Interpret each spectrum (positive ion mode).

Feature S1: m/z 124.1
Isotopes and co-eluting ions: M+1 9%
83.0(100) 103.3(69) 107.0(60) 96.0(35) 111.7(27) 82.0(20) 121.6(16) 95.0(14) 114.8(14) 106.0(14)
Ion formula probably C6H10N3+. This spectrum alone may not be enough to confirm it. Observed at 31.4 min. CE 35.

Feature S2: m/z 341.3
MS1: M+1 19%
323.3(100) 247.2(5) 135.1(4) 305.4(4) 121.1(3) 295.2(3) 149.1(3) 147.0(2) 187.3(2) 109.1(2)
Ion formula probably C23H33O2+. This spectrum alone may not be enough to confirm it. Observed at 32.1 min. CE 35.

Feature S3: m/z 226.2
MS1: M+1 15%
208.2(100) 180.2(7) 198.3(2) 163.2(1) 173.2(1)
Ion formula probably C13H24NO2+. This spectrum alone may not be enough to confirm it. Observed at 32.3 min. CE 35.

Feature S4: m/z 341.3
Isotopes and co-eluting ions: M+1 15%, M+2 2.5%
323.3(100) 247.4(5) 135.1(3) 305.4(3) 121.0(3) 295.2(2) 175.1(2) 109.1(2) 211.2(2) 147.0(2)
Ion formula probably C23H33O2+. This spectrum alone may not be enough to confirm it. Observed at 32.6 min. CE 35.

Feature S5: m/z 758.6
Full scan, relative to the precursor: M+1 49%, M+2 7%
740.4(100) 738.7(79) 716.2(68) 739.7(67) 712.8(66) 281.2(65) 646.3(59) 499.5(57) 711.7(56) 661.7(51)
Ion formula probably C42H81NO8P+. This spectrum alone may not be enough to confirm it. Observed at 33.4 min. CE 35.

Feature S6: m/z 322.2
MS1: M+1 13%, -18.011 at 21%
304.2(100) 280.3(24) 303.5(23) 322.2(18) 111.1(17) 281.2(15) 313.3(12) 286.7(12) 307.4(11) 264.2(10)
Ion formula probably C14H28NO7+. This spectrum alone may not be enough to confirm it. Observed at 33.8 min. CE 35.

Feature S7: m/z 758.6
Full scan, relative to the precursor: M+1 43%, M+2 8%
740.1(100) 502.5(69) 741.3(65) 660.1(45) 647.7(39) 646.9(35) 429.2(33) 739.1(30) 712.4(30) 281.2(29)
Ion formula probably C42H81NO8P+. This spectrum alone may not be enough to confirm it. Observed at 34.5 min. CE 35.

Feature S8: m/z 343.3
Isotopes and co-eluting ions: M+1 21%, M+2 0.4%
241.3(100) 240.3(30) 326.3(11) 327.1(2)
Ion formula probably C19H39N2O3+. This spectrum alone may not be enough to confirm it. Observed at 34.8 min. CE 35.

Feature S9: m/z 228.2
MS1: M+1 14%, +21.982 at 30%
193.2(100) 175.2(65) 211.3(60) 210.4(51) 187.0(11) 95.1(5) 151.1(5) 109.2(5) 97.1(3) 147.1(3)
Ion formula probably C13H26NO2+. This spectrum alone may not be enough to confirm it. Observed at 36.1 min. CE 35.

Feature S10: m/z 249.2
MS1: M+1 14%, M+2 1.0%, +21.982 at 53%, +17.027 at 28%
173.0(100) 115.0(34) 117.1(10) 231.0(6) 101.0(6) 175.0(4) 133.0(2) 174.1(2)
Ion formula probably C13H29O4+. This spectrum alone may not be enough to confirm it. Observed at 36.9 min. CE 35.

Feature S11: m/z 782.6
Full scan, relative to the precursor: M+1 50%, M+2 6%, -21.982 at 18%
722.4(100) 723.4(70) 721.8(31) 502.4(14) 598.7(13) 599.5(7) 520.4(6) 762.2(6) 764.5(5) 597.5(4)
Ion formula probably C44H81NO8P+. This spectrum alone may not be enough to confirm it. Observed at 38.2 min. CE 35.

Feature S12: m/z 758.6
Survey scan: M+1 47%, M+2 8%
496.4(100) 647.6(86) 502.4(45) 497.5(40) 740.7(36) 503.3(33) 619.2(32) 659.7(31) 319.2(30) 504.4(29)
Ion formula probably C42H81NO8P+. This spectrum alone may not be enough to confirm it. Observed at 38.8 min. CE 35.

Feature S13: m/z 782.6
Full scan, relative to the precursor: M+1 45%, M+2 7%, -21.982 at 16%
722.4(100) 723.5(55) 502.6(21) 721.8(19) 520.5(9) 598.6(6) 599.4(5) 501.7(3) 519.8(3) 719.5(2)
Ion formula probably C44H81NO8P+. This spectrum alone may not be enough to confirm it. Observed at 39.8 min. CE 35.

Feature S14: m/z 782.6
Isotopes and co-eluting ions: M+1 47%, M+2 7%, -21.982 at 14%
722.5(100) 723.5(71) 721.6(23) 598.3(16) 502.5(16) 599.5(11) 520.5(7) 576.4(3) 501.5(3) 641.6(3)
Ion formula probably C44H81NO8P+. This spectrum alone may not be enough to confirm it. Observed at 40.6 min. CE 35.

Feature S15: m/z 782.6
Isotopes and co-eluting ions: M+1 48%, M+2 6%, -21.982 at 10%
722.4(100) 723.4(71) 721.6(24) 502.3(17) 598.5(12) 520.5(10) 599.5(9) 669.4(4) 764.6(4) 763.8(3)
Ion formula probably C44H81NO8P+. This spectrum alone may not be enough to confirm it. Observed at 45.3 min. CE 35.

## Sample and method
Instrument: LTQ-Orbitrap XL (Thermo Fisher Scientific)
Sample metadata: blank injection
Title: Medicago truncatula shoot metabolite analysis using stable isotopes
